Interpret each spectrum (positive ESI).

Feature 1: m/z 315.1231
105.0344;0.13(C7H5O+ benzoyl) 149.0602;1.00(C9H9O2+ (piece *CCOC(=O)c1ccccc1)) 150.0642;0.11
Call: [M+H]+ of C18H18O5, probably Diethylene glycol dibenzoate, O=C(OCCOCCOC(=O)c1ccccc1)c1ccccc1. A better scan would help confirm this. Estimated probability 0.87. It comes off at 334 s.
Chance of each structure for C18H18O5 [M+H]+: Diethylene glycol dibenzoate, O=C(OCCOCCOC(=O)c1ccccc1)c1ccccc1: 0.87 | something else: 0.13

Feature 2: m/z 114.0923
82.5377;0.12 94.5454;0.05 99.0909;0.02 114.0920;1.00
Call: Ion formula C6H12NO+; adduct and structure open. A better scan would help confirm this. It comes off at 287 s.

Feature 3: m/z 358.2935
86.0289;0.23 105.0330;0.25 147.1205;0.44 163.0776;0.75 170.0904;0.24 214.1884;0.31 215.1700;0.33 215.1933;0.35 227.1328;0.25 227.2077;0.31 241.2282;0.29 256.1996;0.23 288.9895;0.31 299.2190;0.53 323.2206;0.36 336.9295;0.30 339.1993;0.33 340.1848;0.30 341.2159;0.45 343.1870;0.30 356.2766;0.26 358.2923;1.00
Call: Best ion formula, uncertain: C20H40NO4+. A better scan would help confirm this. Much of the strong signal is not assigned to this ion. It comes off at 318 s.

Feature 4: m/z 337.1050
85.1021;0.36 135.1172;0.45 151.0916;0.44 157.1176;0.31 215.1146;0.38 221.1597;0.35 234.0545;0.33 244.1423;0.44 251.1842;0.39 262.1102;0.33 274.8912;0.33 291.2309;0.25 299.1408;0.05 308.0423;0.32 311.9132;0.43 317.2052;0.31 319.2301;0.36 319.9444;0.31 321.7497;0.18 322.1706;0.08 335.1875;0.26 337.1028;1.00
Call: Best ion formula, uncertain: C18H18NaO5+. Another ion of the same compound would help confirm this. Much of the strong signal is not assigned to this ion. It comes off at 324 s.

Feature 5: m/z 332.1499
80.9472;0.06 105.0327;0.21(C7H5O+) 119.0875;0.07 127.1485;0.07 149.0600;1.00(C9H9O2+) 149.0885;0.11 150.0062;0.07 150.0650;0.15 151.1870;0.04 165.1593;0.06 167.1040;0.07 195.1117;0.04 241.1851;0.07 262.9252;0.09 265.1087;0.08(C14H17O5+) 279.1263;0.06 296.2222;0.06 297.0919;0.06 298.3198;0.04 315.1246;0.05(C18H19O5+) 315.1623;0.04 317.2195;0.03
Call: Best ion formula, uncertain: C18H22NO5+. Estimated probability 0.80. It comes off at 332 s.

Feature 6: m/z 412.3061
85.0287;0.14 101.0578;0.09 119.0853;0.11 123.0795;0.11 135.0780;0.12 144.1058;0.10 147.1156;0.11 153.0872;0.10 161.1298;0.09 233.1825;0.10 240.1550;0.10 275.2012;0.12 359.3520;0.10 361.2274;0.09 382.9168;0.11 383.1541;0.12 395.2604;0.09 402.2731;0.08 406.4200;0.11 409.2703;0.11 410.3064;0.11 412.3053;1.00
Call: Fragments with one fitting formula: 119.0853 C9H11+, 85.0287 C4H5O2+. It comes off at 287 s.

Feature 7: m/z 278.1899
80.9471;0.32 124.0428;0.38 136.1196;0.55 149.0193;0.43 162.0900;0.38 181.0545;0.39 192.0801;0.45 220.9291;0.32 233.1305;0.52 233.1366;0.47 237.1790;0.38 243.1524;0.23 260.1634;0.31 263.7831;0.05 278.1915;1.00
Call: Best ion formula, uncertain: C20H24N+. A better scan would help confirm this. Much of the strong signal is not assigned to this ion. It comes off at 314 s.

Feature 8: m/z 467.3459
158.0801;0.13(C7H12NO3+) 163.1446;0.12(C7H19N2O2+) 175.1497;0.13 201.2316;0.14(C12H29N2+) 202.1689;0.13 243.1783;0.14 295.2614;0.15(C19H35O2+) 321.2524;0.12(C19H33N2O2+) 322.2527;0.14(C23H32N+) 334.3655;0.12 339.2730;0.26 365.1103;0.12 396.2885;0.12(C26H38NO2+) 414.3025;1.00(C26H40NO3+) 415.3019;0.35 431.9854;0.12 432.3109;0.54(C26H42NO4+) 433.3134;0.20 450.3165;0.26 450.3520;0.14 450.7486;0.13 467.3459;0.14(precursor)
Call: Likely formula C26H43NO5 ([M+NH4]+, ion C26H47N2O5+). Likely class: Steroids and steroid derivatives. Estimated probability 0.89. It comes off at 292 s.
Chance of each structure for C26H43NO5 [M+NH4]+: glycodeoxycholic acid, CC(CCC(=O)NCC(=O)O)C1CCC2C3CCC4CC(O)CCC4(C)C3CC(O)C12C: 0.30 | Glycohyodeoxycholic acid, CC(CCC(=O)NCC(=O)O)C1CCC2C3CC(O)C4CC(O)CCC4(C)C3CCC12C: 0.30 | something else: 0.40

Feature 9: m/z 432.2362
107.0822;0.26 111.0431;0.18(C6H7O2+) 119.0867;0.65(C9H11+) 120.0917;0.27 135.0807;1.00(C9H11O+) 136.0853;0.22 153.0576;0.23 195.1727;0.23(C13H23O+) 254.1418;0.22 265.1442;0.23(C15H21O4+) 281.1380;0.29(C15H21O5+) 283.1359;0.34 293.0691;0.22 321.1652;0.18 338.8405;0.25 343.9792;0.19 346.9313;0.24 359.2427;0.18 415.2119;0.96(C24H31O6+) 416.2163;0.19 416.2718;0.22 430.2600;0.20
Call: Ion formula C24H34NO6+; adduct and structure open. A better scan would help confirm this. Estimated probability 0.94. It comes off at 324 s.

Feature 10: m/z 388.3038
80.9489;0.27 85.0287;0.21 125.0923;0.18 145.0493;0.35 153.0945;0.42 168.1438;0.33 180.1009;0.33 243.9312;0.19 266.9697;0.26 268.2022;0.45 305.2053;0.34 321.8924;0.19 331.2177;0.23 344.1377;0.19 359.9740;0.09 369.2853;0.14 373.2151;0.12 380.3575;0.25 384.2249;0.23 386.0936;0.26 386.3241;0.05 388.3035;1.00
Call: Best ion formula, uncertain: C21H42NO5+. A better scan would help confirm this. Much of the strong signal is not assigned to this ion. It comes off at 306 s.

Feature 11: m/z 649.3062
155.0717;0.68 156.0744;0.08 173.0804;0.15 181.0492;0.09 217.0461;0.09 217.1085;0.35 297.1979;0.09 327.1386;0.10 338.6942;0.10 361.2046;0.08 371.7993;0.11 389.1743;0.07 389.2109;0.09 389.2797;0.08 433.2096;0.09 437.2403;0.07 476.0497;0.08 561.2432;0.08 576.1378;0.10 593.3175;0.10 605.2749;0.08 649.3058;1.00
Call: Best ion formula, uncertain: C30H49O15+. Another ion of the same compound would help confirm this. It comes off at 297 s.

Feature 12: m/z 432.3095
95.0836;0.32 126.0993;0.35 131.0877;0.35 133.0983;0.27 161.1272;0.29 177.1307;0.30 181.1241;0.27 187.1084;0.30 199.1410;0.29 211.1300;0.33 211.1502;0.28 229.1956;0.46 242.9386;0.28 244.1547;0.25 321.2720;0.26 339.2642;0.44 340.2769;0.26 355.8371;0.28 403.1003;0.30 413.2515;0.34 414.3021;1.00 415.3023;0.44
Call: Best ion formula, uncertain: C26H42NO4+. A better scan would help confirm this. Much of the strong signal is not assigned to this ion. It comes off at 293 s.

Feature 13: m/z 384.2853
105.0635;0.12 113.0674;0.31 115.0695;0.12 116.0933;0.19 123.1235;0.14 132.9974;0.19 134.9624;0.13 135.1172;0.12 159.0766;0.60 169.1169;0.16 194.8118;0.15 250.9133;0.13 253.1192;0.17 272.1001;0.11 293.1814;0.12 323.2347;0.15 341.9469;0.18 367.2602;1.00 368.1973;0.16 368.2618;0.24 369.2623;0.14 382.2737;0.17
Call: Best ion formula, uncertain: C20H38N3O4+. It comes off at 323 s.

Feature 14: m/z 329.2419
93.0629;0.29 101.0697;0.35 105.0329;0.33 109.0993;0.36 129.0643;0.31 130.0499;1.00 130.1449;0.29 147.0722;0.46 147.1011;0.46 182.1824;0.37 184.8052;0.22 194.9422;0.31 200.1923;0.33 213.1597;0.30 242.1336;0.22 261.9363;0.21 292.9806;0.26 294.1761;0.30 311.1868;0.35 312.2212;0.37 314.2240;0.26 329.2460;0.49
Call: Ion formula C17H33N2O4+; adduct and structure open. A better scan would help confirm this. Much of the strong signal is not assigned to this ion. It comes off at 307 s.

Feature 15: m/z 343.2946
102.0514;0.05 105.0329;0.06(C7H5O+) 106.0336;0.06 127.0789;0.08 149.0630;0.06 163.0789;0.08 183.1744;0.06(C12H23O+) 209.1992;0.05(C13H25N2+) 212.2001;0.06(C13H26NO+) 213.1104;0.05 231.1620;0.05 236.9342;0.05 239.9331;0.06 240.2321;1.00(C15H30NO+) 241.2351;0.39 242.2327;0.06 283.1860;0.07 326.2079;0.05 327.2284;0.08 327.2572;0.07 341.2819;0.06 343.2947;0.17(precursor)
Call: Best ion formula, uncertain: C19H39N2O3+. Estimated probability 0.90. It comes off at 285 s.

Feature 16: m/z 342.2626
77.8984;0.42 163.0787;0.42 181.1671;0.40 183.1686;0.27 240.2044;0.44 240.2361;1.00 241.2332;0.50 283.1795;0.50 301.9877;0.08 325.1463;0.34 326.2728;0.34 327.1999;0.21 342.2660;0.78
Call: Best ion formula, uncertain: C19H36NO4+. A better scan would help confirm this. Much of the strong signal is not assigned to this ion. It comes off at 289 s.

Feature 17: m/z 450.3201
149.1310;0.10(C11H17+) 156.0653;0.09(C7H10NO3+) 159.1173;0.13(C12H15+) 163.1126;0.09(C11H15O+) 171.1108;0.10 187.0959;0.10(C9H15O4+) 189.1681;0.09 226.1452;0.13(C12H20NO3+) 228.1616;0.11 239.1864;0.09 246.1966;0.10 289.2159;0.08(C19H29O2+) 321.2592;0.14(C24H33+) 339.2666;0.28(C24H35O+) 340.2674;0.15 393.0580;0.09 414.3006;1.00(C26H40NO3+) 415.2968;0.26 415.3303;0.09 432.3118;0.58(C26H42NO4+) 433.3130;0.31 443.2088;0.09
Call: [M+H]+ of C26H43NO5; probably glycodeoxycholic acid, CC(CCC(=O)NCC(=O)O)C1CCC2C3CCC4CC(O)CCC4(C)C3CC(O)C12C or a near isomer. Likely class: Steroids and steroid derivatives. Estimated probability 0.89. It comes off at 296 s.
Chance of each structure for C26H43NO5 [M+H]+: glycodeoxycholic acid, CC(CCC(=O)NCC(=O)O)C1CCC2C3CCC4CC(O)CCC4(C)C3CC(O)C12C: 0.34 | Glycohyodeoxycholic acid, CC(CCC(=O)NCC(=O)O)C1CCC2C3CC(O)C4CC(O)CCC4(C)C3CCC12C: 0.08 | something else: 0.58

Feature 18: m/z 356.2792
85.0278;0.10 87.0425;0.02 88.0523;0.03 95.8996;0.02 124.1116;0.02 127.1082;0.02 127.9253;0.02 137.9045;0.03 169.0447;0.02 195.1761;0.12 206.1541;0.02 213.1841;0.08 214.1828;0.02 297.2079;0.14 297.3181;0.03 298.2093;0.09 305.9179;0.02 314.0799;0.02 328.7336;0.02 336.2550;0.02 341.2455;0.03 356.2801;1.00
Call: Likely formula C20H37NO4 ([M+H]+, ion C20H38NO4+). It comes off at 311 s.

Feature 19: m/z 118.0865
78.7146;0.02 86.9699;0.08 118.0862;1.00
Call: Ion formula C5H12NO2+; adduct and structure open. A better scan would help confirm this. It comes off at 317 s.

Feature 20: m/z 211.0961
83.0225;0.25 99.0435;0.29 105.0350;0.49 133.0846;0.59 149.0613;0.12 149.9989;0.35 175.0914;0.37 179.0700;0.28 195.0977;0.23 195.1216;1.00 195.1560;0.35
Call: Best ion formula, uncertain: C11H15O4+. This spectrum alone may not be enough to confirm it. Much of the strong signal is not assigned to this ion. It comes off at 297 s.

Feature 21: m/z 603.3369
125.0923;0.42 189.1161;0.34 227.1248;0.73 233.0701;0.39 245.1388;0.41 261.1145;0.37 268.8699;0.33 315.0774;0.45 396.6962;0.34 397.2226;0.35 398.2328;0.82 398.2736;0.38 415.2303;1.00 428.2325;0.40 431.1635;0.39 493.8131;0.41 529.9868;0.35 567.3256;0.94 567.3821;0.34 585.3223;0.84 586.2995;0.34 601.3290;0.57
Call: Best ion formula, uncertain: C30H51O12+. A better scan would help confirm this. Much of the strong signal is not assigned to this ion. It comes off at 323 s.

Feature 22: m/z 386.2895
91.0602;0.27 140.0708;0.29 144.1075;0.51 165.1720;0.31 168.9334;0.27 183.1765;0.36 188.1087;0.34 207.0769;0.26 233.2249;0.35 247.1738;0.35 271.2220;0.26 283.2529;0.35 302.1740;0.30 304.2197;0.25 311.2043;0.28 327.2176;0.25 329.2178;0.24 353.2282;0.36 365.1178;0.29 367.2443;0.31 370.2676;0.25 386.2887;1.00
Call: Best ion formula, uncertain: C21H40NO5+. A better scan would help confirm this. Much of the strong signal is not assigned to this ion. It comes off at 295 s.

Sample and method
Organism or sample type: Homo sapiens
Acquired on: maXis
This injection: material: skin swab, Armpit; clinical group: healthy; time: week 9; method: C18 positive ESI, maXis Q-TOF; treatment: personal products resumed
Data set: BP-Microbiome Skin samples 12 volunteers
